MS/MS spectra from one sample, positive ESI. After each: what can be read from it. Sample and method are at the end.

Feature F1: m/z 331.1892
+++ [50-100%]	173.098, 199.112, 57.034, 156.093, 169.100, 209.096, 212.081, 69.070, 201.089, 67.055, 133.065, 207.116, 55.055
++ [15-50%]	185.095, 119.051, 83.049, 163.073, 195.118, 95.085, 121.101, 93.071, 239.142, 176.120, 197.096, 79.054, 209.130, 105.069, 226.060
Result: Likely formula C20H26O4 ([M+H]+, ion C20H27O4+). Confidence 0.81. Eluted at 249 s.
Chance of each structure for C20H26O4 [M+H]+: 0.38 Jolkinolide B, CC1=C2C3OC34CCC3C(C)(C)CCCC3(C)C4C3OC23OC1=O; 0.04 17-hydroxyjolkinolide A, CC1(C)CCCC2(C)C1CCC13OC1C1=C(CO)C(=O)OC1=CC23; 0.58 not listed
Assigned peaks: 55.055: C4H7+; 57.034: C3H5O+; 67.055: C5H7+; 69.070: C5H9+; 79.054: C6H7+; 83.049: C5H7O+; 93.071: C7H9+; 95.085: C7H11+; 105.069: C8H9+; 121.101: C9H13+; 133.065: C9H9O+; 156.093: C12H12+•; 176.120: C12H16O+•; 185.095: C13H13O+; 195.118: C15H15+; 197.096: C14H13O+; 199.112: C14H15O+

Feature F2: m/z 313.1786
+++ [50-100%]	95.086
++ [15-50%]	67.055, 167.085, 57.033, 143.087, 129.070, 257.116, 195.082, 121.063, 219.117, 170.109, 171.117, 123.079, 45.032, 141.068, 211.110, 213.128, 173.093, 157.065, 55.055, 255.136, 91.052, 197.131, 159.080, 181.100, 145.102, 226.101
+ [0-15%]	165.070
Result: Likely formula C20H24O3 ([M+H]+, ion C20H25O3+). Confidence 0.70. Eluted at 250 s.
Chance of each structure for C20H24O3 [M+H]+: 0.32 trenbolone acetate, CC(=O)OC1CCC2C3CCC4=CC(=O)CCC4=C3C=CC12C; 0.04 CC(=O)OC1CCC2C3=C(C=CC12C)C1CCC(=O)C=C1CC3; 0.64 not listed
Assigned peaks: 55.055: C4H7+; 57.033: C3H5O+; 67.055: C5H7+; 95.086: C7H11+; 129.070: C10H9+; 145.102: C11H13+; 157.065: C11H9O+; 159.080: C11H11O+; 165.070: C13H9+; 167.085: C13H11+; 170.109: C13H14+•; 171.117: C13H15+; 213.128: C15H17O+; 219.117: C17H15+ loss of C3H10O3; 257.116: C16H17O3+ loss of C4H8

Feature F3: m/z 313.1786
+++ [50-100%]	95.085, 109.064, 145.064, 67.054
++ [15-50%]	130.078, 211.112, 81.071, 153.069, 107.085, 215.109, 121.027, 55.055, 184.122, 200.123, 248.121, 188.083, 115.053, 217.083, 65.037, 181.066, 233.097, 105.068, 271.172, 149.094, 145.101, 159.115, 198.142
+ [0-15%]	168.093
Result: Ion formula C20H25O3+; adduct and structure open. Eluted at 247 s.

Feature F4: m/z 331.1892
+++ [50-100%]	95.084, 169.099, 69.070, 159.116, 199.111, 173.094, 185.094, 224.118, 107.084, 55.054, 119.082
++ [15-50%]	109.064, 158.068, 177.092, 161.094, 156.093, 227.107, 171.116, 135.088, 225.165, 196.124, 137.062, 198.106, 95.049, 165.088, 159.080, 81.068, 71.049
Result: Likely formula C20H26O4 ([M+H]+, ion C20H27O4+). Eluted at 247 s.

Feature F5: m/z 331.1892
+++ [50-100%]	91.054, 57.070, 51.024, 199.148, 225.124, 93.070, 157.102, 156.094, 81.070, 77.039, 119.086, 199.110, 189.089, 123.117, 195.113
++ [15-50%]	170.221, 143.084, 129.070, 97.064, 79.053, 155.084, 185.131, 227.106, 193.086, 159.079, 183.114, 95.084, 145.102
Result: Likely formula C20H26O4 ([M+H]+, ion C20H27O4+). Eluted at 243 s.

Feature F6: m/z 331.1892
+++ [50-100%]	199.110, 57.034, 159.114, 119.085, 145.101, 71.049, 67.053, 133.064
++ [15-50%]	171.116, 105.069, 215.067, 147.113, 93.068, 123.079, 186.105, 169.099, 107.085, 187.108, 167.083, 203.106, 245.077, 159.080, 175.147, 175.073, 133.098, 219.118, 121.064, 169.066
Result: Likely formula C20H26O4 ([M+H]+, ion C20H27O4+). Eluted at 244 s.

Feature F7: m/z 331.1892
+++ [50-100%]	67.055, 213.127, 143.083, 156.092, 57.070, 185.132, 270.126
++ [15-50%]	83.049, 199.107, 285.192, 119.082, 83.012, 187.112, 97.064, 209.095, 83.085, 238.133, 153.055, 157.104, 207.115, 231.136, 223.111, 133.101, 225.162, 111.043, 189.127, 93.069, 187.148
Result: Likely formula C20H26O4 ([M+H]+, ion C20H27O4+). Eluted at 248 s.

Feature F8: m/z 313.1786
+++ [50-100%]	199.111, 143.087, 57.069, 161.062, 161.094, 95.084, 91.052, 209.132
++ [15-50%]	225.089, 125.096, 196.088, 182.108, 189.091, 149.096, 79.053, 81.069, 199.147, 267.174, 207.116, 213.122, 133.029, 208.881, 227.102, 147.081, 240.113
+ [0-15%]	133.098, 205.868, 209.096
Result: Ion formula C20H25O3+; adduct and structure open. Eluted at 246 s.

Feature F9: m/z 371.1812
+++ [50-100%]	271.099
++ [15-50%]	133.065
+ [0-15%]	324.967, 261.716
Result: Best ion formula, uncertain: C20H28NaO5+. Some main peaks are unassigned, so the spectrum may be mixed. Eluted at 249 s.

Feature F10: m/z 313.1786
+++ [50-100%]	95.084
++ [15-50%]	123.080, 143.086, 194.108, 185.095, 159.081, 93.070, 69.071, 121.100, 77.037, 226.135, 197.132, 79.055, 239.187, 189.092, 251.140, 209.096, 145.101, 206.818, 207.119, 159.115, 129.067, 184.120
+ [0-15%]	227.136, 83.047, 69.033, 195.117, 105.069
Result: Best ion formula, uncertain: C20H25O3+. Eluted at 245 s.

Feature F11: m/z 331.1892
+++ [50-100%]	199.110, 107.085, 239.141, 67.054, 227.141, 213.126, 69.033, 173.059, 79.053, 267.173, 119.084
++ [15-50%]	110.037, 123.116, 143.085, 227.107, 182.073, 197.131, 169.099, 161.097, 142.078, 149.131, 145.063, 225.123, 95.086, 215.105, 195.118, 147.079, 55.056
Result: Ion formula C20H27O4+; adduct and structure open. Eluted at 250 s.

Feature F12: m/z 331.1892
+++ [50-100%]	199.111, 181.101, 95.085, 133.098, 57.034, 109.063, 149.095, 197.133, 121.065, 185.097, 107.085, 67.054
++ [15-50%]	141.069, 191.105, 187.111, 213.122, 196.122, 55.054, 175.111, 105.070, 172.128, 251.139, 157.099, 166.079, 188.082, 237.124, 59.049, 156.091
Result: Likely formula C20H26O4 ([M+H]+, ion C20H27O4+). Confidence 0.77. Eluted at 246 s.
Chance of each structure for C20H26O4 [M+H]+: 0.15 Jolkinolide B, CC1=C2C3OC34CCC3C(C)(C)CCCC3(C)C4C3OC23OC1=O; 0.85 not listed
Assigned peaks: 55.054: C4H7+; 57.034: C3H5O+; 59.049: C3H7O+; 67.054: C5H7+; 95.085: C7H11+; 105.070: C8H9+; 107.085: C8H11+; 121.065: C8H9O+; 175.111: C12H15O+; 181.101: C14H13+; 185.097: C13H13O+; 187.111: C13H15O+; 197.133: C15H17+; 199.111: C14H15O+

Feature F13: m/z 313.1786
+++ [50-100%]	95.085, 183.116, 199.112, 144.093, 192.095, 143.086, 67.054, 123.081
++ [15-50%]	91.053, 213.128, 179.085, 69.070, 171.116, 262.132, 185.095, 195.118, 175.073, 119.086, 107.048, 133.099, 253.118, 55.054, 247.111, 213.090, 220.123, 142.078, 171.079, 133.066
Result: Ion formula C20H25O3+; adduct and structure open. Eluted at 249 s.

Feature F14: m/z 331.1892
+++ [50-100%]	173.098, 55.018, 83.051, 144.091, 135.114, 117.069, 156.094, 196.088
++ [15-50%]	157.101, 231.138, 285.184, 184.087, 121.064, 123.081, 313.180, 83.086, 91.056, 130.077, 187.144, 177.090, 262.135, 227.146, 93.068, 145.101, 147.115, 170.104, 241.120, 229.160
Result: Ion formula C20H27O4+; adduct and structure open. Eluted at 245 s.

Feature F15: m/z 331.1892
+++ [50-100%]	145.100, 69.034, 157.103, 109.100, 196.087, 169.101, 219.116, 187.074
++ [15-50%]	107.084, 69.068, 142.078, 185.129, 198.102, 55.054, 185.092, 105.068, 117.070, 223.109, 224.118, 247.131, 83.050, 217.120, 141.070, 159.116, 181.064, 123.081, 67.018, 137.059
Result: Likely formula C20H26O4 ([M+H]+, ion C20H27O4+). Confidence 0.81. Eluted at 247 s.
Assigned peaks: 55.054: C4H7+; 67.018: C4H3O+; 69.034: C4H5O+; 109.100: C8H13+; 117.070: C9H9+; 123.081: C8H11O+; 141.070: C11H9+; 142.078: C11H10+•; 145.100: C11H13+; 169.101: C13H13+; 181.064: C13H9O+; 187.074: C12H11O2+; 219.116: C17H15+

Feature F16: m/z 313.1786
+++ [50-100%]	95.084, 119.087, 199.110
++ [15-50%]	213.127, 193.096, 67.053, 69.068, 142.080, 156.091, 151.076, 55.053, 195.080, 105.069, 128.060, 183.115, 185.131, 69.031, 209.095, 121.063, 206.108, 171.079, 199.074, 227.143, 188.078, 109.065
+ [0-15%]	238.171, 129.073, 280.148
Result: Best ion formula, uncertain: C20H25O3+. Eluted at 244 s.

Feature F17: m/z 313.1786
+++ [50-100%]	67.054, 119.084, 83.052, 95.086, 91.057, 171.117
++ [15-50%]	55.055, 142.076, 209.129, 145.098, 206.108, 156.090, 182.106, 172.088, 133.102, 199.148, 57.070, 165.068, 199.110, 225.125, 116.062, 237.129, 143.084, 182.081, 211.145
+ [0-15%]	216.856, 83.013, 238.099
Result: Ion formula C20H25O3+; adduct and structure open. Eluted at 246 s.

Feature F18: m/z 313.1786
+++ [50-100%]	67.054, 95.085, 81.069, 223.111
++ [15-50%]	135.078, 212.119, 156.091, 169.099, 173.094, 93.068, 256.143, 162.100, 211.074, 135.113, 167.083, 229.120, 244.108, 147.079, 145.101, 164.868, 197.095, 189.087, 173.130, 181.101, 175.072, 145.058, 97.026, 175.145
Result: Ion formula C20H25O3+; adduct and structure open. Eluted at 247 s.

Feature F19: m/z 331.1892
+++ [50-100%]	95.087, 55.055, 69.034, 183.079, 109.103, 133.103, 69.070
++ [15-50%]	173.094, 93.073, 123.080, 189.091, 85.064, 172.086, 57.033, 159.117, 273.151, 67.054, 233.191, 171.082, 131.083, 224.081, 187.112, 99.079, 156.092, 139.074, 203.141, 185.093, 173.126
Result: Likely formula C20H26O4 ([M+H]+, ion C20H27O4+). Eluted at 245 s.

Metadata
Sample origin: Sandwithia guyanensis
MS platform: 6520 Quadrupole Time-of-Flight LC/MS
Preparation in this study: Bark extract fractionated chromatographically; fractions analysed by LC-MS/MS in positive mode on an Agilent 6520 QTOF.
Sample: material: bark; fraction: F14
Title: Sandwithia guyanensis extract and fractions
